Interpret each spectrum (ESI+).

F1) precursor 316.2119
202.0777 [1000];
221.1536 [663] C14H21O2+ (C2H9NO3 lost);
267.1589 [424] C15H23O4+ (CH7NO lost);
249.1483 [294] C15H21O3+ (CH9NO2 lost);
203.0829 [193];
203.1432 [127] C14H19O+ (C2H11NO4 lost);
205.1590 [127] C14H21O+ (C2H9NO4 lost);
187.1478 [118] C14H19+ (C2H11NO5 lost);
81.0698 [103] C6H9+;
139.0754 [97] C8H11O2+ (C8H19NO3 lost);
299.1852 [95] C16H27O5+ (NH3 lost);
123.0805 [86];
231.1378 [84] C15H19O2+ (CH11NO3 lost);
281.1750 [81] C16H25O4+ (H2O + NH3 lost);
121.1011 [77] C9H13+ (C7H17NO5 lost);
95.0856 [67] C7H11+;
185.1330 [67] C14H17+ (C2H13NO5 lost);
99.0441 [66] C5H7O2+;
67.0544 [61] C5H7+;
299.1492 [56];
121.0648 [54] C8H9O+ (C8H21NO4 lost);
137.0961 [52] C9H13O+ (C7H17NO4 lost);
161.1326 [52] C12H17+ (C4H13NO5 lost);
119.0856 [44] C9H11+ (C7H19NO5 lost);
155.1068 [41] C9H15O2+ (C7H15NO3 lost);
161.0961 [40] C11H13O+ (C5H17NO4 lost);
256.1404 [39];
165.0910 [39]
ID: Ion C16H30NO5+, likely [M+NH4]+ of C16H26O5; structure open. Estimated probability 0.95. Retention time: 7.5 min.

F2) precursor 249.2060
59.0491 [1000] C3H7O+ (C10H22O3 lost);
57.0699 [139] C4H9+ (C9H20O4 lost);
115.1117 [118] C7H15O+ (C6H14O3 lost);
202.0777 [114];
173.1537 [45] C10H21O2+ (C3H8O2 lost);
117.0910 [40] C6H13O2+ (C7H16O2 lost);
189.0912 [32];
175.0753 [30];
231.1380 [29];
189.1272 [29];
217.0858 [22];
203.1428 [21];
175.1119 [21];
203.0832 [21]
ID: Ion formula probably C13H29O4+. The call may need more than this one scan. Estimated probability 0.61. Retention time: 7.5 min.

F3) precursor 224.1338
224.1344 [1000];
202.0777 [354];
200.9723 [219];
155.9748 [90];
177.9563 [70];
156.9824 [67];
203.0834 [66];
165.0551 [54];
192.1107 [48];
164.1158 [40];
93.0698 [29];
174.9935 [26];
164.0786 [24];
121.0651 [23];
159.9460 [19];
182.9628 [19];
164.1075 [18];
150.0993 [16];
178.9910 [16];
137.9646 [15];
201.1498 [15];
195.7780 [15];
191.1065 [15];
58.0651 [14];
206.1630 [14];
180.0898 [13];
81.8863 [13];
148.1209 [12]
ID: Not annotated. Retention time: 7.8 min.

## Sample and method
Listed for the study as a whole: Synechococcus, environmental samples
Acquired on: Orbitrap Exploris 480
Sample: material: marine DOM extract only; method: Pos mode, MS2, Orbitrap Exploris 480, C18
Title: DOM Interlab Ring Trial LCMS - Lab 26
Keywords: LCMS, DOM, Algal, Interlab
